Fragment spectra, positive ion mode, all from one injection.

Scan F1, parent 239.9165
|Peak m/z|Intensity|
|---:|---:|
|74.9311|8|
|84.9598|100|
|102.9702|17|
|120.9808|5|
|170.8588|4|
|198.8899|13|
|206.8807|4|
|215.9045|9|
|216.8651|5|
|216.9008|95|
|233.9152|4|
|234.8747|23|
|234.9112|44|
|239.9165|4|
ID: Likely inorganic or metal-containing ion. Estimated probability 0.80. RT 0.3 min.

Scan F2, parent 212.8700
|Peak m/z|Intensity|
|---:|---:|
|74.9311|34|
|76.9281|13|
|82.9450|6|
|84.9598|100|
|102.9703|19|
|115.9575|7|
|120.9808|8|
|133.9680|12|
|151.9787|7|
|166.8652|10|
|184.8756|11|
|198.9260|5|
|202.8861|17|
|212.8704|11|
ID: Likely inorganic or metal-containing ion. Estimated probability 0.80. RT 0.3 min.

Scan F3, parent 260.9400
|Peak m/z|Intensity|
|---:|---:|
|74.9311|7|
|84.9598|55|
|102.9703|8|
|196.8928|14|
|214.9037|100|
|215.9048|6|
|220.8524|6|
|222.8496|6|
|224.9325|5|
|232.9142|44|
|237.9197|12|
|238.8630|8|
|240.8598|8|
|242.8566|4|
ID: Likely inorganic or metal-containing ion. Estimated probability 0.80. RT 0.3 min.

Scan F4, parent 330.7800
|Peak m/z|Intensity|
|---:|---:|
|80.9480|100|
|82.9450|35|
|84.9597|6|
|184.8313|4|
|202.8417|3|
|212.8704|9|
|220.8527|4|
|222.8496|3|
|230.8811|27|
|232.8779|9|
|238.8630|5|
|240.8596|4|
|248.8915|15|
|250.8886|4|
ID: Likely inorganic or metal-containing ion. Estimated probability 0.80. RT 0.3 min.

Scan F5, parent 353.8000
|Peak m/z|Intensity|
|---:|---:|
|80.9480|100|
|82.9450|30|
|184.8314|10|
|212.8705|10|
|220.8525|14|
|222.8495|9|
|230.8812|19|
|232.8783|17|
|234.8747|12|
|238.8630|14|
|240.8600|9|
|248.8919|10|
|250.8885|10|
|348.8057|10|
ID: Likely inorganic or metal-containing ion. Estimated probability 0.65. RT 0.3 min.

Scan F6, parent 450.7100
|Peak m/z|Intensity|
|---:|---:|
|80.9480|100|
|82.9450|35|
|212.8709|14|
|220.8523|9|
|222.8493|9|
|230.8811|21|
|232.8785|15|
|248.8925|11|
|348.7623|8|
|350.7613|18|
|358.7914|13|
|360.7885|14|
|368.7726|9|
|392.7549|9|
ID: Likely inorganic or metal-containing ion. Estimated probability 0.65. RT 0.3 min.

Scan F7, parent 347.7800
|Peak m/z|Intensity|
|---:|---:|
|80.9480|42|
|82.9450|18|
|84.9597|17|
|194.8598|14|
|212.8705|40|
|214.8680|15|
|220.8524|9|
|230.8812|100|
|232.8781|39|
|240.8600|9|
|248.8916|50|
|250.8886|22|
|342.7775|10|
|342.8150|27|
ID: Likely inorganic or metal-containing ion. Estimated probability 0.80. RT 0.3 min.

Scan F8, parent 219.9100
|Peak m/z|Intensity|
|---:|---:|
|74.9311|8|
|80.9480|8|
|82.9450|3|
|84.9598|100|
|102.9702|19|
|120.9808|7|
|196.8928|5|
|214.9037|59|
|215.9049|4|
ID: Likely inorganic or metal-containing ion. Estimated probability 0.80. RT 0.3 min.

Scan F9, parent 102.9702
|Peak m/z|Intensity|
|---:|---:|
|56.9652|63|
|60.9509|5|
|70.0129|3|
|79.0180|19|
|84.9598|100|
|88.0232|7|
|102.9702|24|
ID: Probably not a sample metabolite as such: calcium adduct ion, CaC2H2NNa+. Estimated probability 0.53. RT 0.3 min.

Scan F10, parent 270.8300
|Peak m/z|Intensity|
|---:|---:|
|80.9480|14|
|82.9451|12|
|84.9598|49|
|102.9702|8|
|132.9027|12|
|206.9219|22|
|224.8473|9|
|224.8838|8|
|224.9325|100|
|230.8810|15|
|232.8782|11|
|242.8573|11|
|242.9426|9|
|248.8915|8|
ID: Likely inorganic or metal-containing ion. Estimated probability 0.80. RT 0.3 min.

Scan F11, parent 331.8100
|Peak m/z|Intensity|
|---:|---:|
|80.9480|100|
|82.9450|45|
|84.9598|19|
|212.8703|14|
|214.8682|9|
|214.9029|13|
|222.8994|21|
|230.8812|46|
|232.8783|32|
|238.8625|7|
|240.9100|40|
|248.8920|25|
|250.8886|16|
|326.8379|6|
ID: Likely inorganic or metal-containing ion. Estimated probability 0.80. RT 0.4 min.

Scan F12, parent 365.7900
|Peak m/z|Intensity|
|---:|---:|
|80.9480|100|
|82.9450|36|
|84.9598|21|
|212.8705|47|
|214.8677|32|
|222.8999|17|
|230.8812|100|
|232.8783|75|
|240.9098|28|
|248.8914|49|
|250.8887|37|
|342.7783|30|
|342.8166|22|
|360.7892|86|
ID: Likely inorganic or metal-containing ion. Estimated probability 0.80. RT 0.4 min.

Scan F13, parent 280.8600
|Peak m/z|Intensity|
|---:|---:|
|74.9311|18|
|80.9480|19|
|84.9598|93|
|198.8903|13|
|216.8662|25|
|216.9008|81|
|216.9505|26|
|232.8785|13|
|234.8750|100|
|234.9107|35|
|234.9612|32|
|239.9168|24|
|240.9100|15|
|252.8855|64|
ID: Likely inorganic or metal-containing ion. Estimated probability 0.80. RT 0.4 min.

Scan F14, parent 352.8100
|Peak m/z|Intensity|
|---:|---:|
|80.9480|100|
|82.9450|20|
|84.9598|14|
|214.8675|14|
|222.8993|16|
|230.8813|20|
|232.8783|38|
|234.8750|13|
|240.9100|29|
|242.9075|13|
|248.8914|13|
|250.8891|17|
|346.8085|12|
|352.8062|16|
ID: Likely inorganic or metal-containing ion. Estimated probability 0.80. RT 0.4 min.

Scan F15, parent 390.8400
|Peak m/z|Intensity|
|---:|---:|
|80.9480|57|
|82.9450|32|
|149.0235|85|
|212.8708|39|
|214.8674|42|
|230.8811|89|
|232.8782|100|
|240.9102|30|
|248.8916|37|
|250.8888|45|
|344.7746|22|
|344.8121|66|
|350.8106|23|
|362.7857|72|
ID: Likely inorganic or metal-containing ion. Estimated probability 0.65. RT 0.4 min.

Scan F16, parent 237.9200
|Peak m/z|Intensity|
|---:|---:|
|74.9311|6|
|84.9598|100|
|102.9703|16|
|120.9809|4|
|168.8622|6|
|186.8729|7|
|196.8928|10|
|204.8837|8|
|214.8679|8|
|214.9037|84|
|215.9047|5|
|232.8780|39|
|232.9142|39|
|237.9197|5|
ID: Likely inorganic or metal-containing ion. Estimated probability 0.80. RT 0.4 min.

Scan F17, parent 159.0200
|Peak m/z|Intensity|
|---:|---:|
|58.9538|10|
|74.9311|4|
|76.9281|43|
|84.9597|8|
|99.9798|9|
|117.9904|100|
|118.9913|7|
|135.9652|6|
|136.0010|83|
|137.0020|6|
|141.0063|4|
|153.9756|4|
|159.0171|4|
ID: Likely inorganic or metal-containing ion. This scan alone may not settle the call. Estimated probability 0.78. RT 0.4 min.

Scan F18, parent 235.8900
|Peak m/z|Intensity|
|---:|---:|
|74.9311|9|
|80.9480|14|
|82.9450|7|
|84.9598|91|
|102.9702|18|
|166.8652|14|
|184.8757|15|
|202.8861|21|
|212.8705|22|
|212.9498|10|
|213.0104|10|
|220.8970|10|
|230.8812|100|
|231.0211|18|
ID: Likely inorganic or metal-containing ion. Estimated probability 0.80. RT 0.4 min.

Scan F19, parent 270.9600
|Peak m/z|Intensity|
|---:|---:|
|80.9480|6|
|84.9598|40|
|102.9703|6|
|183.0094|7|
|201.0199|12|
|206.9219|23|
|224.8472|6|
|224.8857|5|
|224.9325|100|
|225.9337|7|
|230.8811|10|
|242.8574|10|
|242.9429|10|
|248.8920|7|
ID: Likely inorganic or metal-containing ion. Estimated probability 0.80. RT 0.4 min.

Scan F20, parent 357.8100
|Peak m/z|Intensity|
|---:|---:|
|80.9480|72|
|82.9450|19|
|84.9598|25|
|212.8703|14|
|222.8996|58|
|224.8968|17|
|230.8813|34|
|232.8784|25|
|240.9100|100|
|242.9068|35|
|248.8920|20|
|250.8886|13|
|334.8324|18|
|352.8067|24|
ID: Likely inorganic or metal-containing ion. Estimated probability 0.65. RT 0.4 min.

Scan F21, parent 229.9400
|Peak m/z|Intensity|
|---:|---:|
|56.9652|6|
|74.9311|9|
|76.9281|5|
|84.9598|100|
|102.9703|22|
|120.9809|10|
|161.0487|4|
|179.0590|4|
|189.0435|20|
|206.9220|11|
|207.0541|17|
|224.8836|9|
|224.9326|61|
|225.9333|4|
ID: Likely inorganic or metal-containing ion. Estimated probability 0.80. RT 0.4 min.

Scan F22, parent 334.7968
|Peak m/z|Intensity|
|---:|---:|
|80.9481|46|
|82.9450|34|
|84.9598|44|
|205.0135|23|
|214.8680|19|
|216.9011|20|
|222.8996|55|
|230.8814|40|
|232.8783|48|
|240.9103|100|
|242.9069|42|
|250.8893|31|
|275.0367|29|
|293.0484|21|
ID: Likely inorganic or metal-containing ion. Estimated probability 0.80. RT 0.4 min.

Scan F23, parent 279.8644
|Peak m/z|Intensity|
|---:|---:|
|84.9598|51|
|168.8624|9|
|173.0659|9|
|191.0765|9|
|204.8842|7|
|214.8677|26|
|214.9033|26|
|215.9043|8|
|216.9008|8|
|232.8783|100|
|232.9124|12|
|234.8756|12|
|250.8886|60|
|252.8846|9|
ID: Likely inorganic or metal-containing ion. Estimated probability 0.80. RT 0.5 min.

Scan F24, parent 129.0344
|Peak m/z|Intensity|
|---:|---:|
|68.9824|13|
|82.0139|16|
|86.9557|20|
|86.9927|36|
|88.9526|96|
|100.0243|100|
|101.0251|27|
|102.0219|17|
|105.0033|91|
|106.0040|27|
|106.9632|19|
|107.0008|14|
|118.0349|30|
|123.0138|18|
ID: Ion formula probably C4H10NaOS+. Another ion of the same compound would help confirm this. Much of the strong signal is not assigned to this ion. RT 0.5 min.

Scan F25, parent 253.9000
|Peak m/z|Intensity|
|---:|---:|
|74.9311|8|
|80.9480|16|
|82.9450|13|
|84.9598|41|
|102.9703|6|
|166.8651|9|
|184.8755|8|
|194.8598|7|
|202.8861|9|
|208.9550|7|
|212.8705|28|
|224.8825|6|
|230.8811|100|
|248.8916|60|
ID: Likely inorganic or metal-containing ion. Estimated probability 0.80. RT 0.5 min.

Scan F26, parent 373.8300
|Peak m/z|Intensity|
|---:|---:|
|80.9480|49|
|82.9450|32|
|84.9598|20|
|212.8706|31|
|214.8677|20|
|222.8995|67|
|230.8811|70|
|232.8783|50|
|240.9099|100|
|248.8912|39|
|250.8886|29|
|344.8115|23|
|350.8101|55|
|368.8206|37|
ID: Likely inorganic or metal-containing ion. Estimated probability 0.80. RT 0.5 min.

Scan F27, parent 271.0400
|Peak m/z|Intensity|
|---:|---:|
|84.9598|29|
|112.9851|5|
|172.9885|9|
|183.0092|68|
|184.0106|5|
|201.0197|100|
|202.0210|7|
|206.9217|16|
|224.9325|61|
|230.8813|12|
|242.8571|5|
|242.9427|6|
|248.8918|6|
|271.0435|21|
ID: Likely inorganic or metal-containing ion. Estimated probability 0.80. RT 0.5 min.

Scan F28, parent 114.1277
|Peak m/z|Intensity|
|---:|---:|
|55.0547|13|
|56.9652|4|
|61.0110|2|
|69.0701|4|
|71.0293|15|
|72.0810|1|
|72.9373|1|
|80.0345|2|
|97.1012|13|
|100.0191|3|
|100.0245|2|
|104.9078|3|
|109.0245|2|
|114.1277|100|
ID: Assigned ions: 97.1012 C7H13+, 72.0810 C4H10N+, 69.0701 C5H9+, 55.0547 C4H7+. Composition C7H16N+; not identified further. RT 0.5 min.

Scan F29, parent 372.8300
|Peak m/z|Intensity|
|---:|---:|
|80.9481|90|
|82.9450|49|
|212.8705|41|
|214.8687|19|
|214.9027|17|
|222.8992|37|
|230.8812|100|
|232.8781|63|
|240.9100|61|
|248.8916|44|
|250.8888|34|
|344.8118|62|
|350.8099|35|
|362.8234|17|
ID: Likely inorganic or metal-containing ion. Estimated probability 0.80. RT 0.5 min.

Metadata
Source given for the study: environmental samples
MS platform: Q Exactive
Preparation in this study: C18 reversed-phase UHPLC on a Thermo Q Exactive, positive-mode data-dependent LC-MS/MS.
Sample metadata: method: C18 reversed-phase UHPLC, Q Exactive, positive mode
Dataset: EMP 500 Metabolomics
